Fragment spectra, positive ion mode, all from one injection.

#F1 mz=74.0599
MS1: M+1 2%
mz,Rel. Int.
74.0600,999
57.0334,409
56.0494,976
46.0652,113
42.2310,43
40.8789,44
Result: Ion C3H8NO+, likely [M+H]+ of C3H7NO; structure open. Confidence 0.89. Elutes at 0.6 min. Energy setting: 50.
Peaks: 46.0652 = C2H8N+ (loss of CO); 56.0494 = C3H6N+ (loss of H2O); 57.0334 = C3H5O+ (loss of NH3); 74.0600 = C3H8NO+ precursor
Structure candidates for C3H7NO [M+H]+, most likely first: Aminoacetone, CC(=O)CN 0.39; Propanamide, CCC(N)=O 0.09; 2-aminoprop-2-en-1-ol, C=C(N)CO 0.03; not listed 0.49

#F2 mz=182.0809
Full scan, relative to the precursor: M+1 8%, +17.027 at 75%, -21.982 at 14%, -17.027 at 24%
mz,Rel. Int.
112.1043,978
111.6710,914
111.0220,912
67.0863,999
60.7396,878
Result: Ion formula C9H12NO3+; adduct and structure open. This scan alone may not settle the call. Much of the strong signal is not assigned to this ion. Elutes at 0.6 min. Energy setting: 50.

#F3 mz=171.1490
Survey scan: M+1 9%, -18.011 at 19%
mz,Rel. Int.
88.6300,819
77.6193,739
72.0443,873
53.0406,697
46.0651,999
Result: Ion C9H19N2O+, likely [M+H]+ of C9H18N2O; structure open. Much of the strong signal is not assigned to this ion. Elutes at 0.6 min. Energy setting: 50.

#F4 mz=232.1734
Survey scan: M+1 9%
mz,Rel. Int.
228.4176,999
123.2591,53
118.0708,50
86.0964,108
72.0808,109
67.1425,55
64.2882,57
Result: Ion formula C11H23N2O3+; adduct and structure open. The selected precursor is its M+1 isotope peak. Elutes at 0.6 min. Energy setting: 50.

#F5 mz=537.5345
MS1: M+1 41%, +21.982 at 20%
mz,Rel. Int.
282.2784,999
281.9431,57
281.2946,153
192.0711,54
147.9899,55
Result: Tentatively N-[2-(hexadecanoylamino)ethyl]hexadecanamide, CCCCCCCCCCCCCCCC(=O)NCCNC(=O)CCCCCCCCCCCCCCC or a related isomer (C34H68N2O2, [M+H]+). Confidence 0.53. Elutes at 0.6 min. Energy setting: 50.
Peaks: 281.2946 = C18H37N2+; 282.2784 = C18H36NO+
Structure candidates for C34H68N2O2 [M+H]+, most likely first: N-[2-(hexadecanoylamino)ethyl]hexadecanamide, CCCCCCCCCCCCCCCC(=O)NCCNC(=O)CCCCCCCCCCCCCCC 0.53; 2-hexyl-N-[2-(2-hexyldecanoylamino)ethyl]decanamide, CCCCCCCCC(CCCCCC)C(=O)NCCNC(=O)C(CCCCCC)CCCCCCCC 0.08; not listed 0.39

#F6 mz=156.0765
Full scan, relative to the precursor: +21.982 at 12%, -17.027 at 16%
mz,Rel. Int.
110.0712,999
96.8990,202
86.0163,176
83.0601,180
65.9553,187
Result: Ion C6H10N3O2+, likely [M+H]+ of C6H9N3O2; structure open. Class: Carboxylic acids and derivatives. Confidence 0.83. Elutes at 0.6 min. Energy setting: 50.
Peaks: 83.0601 = C4H7N2+ (loss of C2H3NO2); 110.0712 = C5H8N3+ (loss of CH2O2)
Structure candidates for C6H9N3O2 [M+H]+, most likely first: histidine, NC(Cc1c[nH]cn1)C(=O)O 0.37; not listed 0.63

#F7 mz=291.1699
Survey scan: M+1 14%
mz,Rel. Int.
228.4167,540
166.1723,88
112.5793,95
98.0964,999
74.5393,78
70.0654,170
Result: Tentatively ethyl piperidinoacetylaminobenzoate, CCOC(=O)c1ccc(NC(=O)CN2CCCCC2)cc1 or a related isomer (C16H22N2O3, [M+H]+). Confidence 0.51. Elutes at 0.6 min. Energy setting: 50.
Peaks: 70.0654 = C4H8N+; 98.0964 = C6H12N+
Structure candidates for C16H22N2O3 [M+H]+, most likely first: ethyl piperidinoacetylaminobenzoate, CCOC(=O)c1ccc(NC(=O)CN2CCCCC2)cc1 0.42; not listed 0.58

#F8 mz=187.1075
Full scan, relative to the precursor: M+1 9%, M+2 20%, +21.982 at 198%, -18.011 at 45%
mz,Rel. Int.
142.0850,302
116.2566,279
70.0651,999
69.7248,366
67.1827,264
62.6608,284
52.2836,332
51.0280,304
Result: Ion C8H15N2O3+, likely [M+H]+ of C8H14N2O3; structure open. Much of the strong signal is not assigned to this ion. Elutes at 0.6 min. Energy setting: 50.

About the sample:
Source: Escherichia coli
MS platform: Thermo Orbitrap Exploris 240
Strain: clinical isolate
Time: 2 h
Material: culture supernatant
Treatment: untreated growth control
Run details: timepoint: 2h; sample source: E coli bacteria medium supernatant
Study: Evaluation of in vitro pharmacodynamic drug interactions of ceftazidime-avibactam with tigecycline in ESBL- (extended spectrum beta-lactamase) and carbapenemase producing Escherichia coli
